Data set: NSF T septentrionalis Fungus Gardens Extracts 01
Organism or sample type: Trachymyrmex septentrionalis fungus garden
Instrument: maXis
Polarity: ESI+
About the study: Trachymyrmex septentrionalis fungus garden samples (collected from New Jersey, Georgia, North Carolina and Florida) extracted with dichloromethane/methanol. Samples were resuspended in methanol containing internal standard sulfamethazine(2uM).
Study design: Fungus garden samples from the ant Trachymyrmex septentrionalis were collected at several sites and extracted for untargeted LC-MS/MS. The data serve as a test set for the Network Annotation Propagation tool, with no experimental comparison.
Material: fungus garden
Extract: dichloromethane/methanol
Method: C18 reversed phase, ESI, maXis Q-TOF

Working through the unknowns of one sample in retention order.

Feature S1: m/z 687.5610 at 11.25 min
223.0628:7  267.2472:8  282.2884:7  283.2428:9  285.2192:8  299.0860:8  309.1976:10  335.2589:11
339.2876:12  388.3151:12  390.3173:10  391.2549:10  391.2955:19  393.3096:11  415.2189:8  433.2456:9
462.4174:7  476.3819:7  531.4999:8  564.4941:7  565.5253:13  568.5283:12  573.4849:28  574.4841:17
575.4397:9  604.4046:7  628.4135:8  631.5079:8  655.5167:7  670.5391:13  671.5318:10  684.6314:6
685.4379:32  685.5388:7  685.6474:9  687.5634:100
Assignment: Ion formula probably C40H76N2NaO5+. This ion alone may not settle the call.
Fragment ions: m/z 687.5634 C40H76N2NaO5+ (precursor); m/z 671.5318 C39H72N2NaO5+; m/z 670.5391 C40H73NNaO5+; m/z 575.4397 C32H60N2NaO5+; m/z 574.4841 C36H64NO4+; m/z 568.5283 C35H70NO4+; m/z 565.5253 C33H70N2NaO3+; m/z 564.4941 C33H67NNaO4+; m/z 391.2955 C23H39N2O3+; m/z 391.2549 C20H36N2NaO4+; m/z 335.2589 C21H35O3+; m/z 285.2192 C18H30NaO+; m/z 283.2428 C21H31+

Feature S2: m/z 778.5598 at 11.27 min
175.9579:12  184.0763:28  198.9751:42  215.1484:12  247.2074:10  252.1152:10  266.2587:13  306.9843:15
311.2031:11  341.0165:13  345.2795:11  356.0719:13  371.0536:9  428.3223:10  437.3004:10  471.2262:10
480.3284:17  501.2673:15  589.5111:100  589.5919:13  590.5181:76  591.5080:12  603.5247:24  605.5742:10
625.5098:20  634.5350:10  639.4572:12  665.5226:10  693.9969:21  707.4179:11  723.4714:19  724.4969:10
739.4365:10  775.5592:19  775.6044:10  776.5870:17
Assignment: Ion formula probably C41H81NO10P+.
Fragment ions: m/z 665.5226 C39H71NO7+•; m/z 639.4572 C33H68O9P+; m/z 591.5080 C34H72O5P+; m/z 589.5919 C40H77O2+; m/z 437.3004 C22H46O6P+; m/z 345.2795 C23H37O2+; m/z 184.0763 C12H10NO+

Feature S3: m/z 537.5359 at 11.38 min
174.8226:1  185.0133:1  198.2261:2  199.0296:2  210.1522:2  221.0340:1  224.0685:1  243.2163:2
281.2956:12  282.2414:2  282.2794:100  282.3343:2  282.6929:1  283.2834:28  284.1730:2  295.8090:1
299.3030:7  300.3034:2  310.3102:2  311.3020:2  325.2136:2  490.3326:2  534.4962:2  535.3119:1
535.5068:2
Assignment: Likely formula C34H68N2O2 ([M+H]+, ion C34H69N2O2+). This scan alone may not settle the call.
Fragment ions: m/z 282.2794 C18H36NO+; m/z 281.2956 C18H37N2+
Structure candidates for C34H68N2O2 [M+H]+, most likely first: N-[2-(hexadecanoylamino)ethyl]hexadecanamide, CCCCCCCCCCCCCCCC(=O)NCCNC(=O)CCCCCCCCCCCCCCC 0.45; other 0.55

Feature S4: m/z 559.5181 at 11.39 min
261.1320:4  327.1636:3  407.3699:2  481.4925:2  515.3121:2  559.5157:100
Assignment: Ion formula probably C34H68N2NaO2+. This ion alone may not settle the call.

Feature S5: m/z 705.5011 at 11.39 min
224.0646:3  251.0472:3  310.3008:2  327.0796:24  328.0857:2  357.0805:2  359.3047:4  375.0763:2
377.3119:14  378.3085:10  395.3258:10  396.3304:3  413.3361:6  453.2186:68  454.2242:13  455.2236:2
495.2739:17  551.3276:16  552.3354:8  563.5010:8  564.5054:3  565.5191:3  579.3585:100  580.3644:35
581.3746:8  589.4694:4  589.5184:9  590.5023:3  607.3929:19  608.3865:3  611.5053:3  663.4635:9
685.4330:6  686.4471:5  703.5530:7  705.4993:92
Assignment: Ion formula probably C45H70O4P+.
Fragment ions: m/z 705.4993 C45H70O4P+ (precursor); m/z 607.3929 C38H56O4P+; m/z 581.3746 C36H54O4P+; m/z 579.3585 C36H52O4P+; m/z 551.3276 C34H48O4P+; m/z 453.2186 C27H34O4P+
Structure candidates for C45H69O4P [M+H]+, most likely first: tris(4-nonylphenyl) phosphate, CCCCCCCCCc1ccc(OP(=O)(Oc2ccc(CCCCCCCCC)cc2)Oc2ccc(CCCCCCCCC)cc2)cc1 0.09; tris(2-nonylphenyl) phosphate, CCCCCCCCCc1ccccc1OP(=O)(Oc1ccccc1CCCCCCCCC)Oc1ccccc1CCCCCCCCC 0.04; other 0.87

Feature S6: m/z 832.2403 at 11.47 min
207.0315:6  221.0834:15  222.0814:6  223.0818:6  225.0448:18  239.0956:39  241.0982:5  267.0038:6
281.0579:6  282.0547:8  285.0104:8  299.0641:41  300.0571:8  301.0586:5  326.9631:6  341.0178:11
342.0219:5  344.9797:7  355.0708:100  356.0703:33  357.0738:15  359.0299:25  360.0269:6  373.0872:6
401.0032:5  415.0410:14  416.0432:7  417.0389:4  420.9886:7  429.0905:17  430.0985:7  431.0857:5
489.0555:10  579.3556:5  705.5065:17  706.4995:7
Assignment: Likely siloxane background ion. This scan alone may not settle the call.

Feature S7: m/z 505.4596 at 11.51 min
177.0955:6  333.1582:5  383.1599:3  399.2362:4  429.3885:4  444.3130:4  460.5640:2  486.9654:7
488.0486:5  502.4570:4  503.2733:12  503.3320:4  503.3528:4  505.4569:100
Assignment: Ion formula probably C31H62NaO3+. This ion alone may not settle the call.

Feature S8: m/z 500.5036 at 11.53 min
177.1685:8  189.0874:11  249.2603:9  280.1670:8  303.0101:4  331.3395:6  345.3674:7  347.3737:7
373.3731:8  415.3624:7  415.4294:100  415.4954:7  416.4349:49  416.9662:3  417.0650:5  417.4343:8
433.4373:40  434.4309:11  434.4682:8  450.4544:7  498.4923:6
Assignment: Ion formula probably C31H66NO3+. This scan alone may not settle the call.

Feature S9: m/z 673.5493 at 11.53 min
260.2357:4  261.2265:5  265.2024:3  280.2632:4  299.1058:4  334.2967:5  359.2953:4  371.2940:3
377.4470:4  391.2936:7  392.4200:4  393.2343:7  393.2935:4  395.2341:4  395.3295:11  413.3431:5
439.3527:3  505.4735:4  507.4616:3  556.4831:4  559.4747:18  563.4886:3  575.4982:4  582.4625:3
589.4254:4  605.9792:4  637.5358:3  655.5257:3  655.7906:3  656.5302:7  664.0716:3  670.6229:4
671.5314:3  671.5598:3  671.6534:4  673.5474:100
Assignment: The ion is C39H74N2NaO5+. This ion alone may not settle the call.

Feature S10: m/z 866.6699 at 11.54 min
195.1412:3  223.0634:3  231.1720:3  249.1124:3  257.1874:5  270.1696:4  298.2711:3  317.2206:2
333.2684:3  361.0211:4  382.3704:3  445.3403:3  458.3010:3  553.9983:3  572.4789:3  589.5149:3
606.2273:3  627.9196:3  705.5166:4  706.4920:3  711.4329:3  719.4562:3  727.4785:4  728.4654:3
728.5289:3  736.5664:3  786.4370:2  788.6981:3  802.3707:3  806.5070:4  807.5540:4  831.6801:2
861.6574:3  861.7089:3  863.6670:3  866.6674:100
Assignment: Ion formula probably C48H93NNaO10+. This ion alone may not settle the call.

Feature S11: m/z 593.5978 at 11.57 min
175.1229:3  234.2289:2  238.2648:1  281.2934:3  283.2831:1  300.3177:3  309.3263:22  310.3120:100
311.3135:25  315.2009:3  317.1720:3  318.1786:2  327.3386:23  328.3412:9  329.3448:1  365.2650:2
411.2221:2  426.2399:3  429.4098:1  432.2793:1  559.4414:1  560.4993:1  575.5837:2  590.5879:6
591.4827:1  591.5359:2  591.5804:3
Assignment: The ion is C38H77N2O2+. This scan alone may not settle the call.

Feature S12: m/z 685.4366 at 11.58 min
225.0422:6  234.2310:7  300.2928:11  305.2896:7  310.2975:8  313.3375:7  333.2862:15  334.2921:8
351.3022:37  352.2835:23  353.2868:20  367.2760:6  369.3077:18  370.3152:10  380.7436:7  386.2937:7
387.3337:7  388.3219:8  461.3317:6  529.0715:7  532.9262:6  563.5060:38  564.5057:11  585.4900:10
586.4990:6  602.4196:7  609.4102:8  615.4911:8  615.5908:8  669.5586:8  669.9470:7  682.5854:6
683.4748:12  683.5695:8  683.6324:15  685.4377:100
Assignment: Ion formula probably C42H63NaO4P+. This ion alone may not settle the call.

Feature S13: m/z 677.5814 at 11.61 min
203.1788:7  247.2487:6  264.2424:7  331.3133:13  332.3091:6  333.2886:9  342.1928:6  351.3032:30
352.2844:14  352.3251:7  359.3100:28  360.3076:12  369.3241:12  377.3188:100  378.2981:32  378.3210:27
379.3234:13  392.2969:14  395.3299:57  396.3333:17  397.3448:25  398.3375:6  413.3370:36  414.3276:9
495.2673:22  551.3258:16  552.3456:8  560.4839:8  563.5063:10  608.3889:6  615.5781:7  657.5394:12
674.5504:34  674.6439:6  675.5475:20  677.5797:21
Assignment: The ion is C41H77N2O5+. This scan alone may not settle the call.

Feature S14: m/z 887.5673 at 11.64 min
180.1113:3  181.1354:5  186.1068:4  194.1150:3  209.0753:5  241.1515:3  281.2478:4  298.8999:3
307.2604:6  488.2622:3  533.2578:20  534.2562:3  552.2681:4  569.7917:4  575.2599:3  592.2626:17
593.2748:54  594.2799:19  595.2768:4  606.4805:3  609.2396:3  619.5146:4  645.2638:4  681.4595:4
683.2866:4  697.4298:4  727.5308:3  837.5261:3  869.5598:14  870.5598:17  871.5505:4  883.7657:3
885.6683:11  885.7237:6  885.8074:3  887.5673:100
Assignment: Ion formula probably C55H75N4O6+. Likely class: Tetrapyrroles and derivatives.
Fragment ions: m/z 887.5673 C55H75N4O6+ (precursor); m/z 869.5598 C55H73N4O5+; m/z 697.4298 C42H57N4O5+; m/z 593.2748 C35H37N4O5+; m/z 533.2578 C35H35NO4+•; m/z 307.2604 C18H33N3O+•; m/z 281.2478 C18H33O2+; m/z 241.1515 C7H21N4O5+

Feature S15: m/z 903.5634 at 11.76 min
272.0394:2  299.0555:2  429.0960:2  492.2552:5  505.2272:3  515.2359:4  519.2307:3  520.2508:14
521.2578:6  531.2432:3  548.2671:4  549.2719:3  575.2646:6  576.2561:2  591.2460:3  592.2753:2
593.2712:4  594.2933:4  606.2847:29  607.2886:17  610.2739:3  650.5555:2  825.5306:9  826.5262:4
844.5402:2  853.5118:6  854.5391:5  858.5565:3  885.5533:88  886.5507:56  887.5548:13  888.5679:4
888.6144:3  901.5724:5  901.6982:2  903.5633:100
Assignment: The ion is C55H75N4O7+. This scan alone may not settle the call.
Fragment ions: m/z 903.5633 C55H75N4O7+ (precursor); m/z 885.5533 C55H73N4O6+; m/z 825.5306 C53H69N4O4+; m/z 607.2886 C36H39N4O5+; m/z 606.2847 C38H40NO6+; m/z 594.2933 C36H40N3O5+; m/z 575.2646 C35H35N4O4+

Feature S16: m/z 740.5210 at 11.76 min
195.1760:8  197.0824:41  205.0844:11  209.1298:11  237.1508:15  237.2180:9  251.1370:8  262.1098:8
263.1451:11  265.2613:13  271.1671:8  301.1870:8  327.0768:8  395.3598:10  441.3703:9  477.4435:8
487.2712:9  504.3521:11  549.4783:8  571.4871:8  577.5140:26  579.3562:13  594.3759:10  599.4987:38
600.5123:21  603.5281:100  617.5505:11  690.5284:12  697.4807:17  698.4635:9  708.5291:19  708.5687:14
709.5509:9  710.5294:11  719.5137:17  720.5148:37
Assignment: The ion is C39H76NNaO8P+. This ion alone may not settle the call.
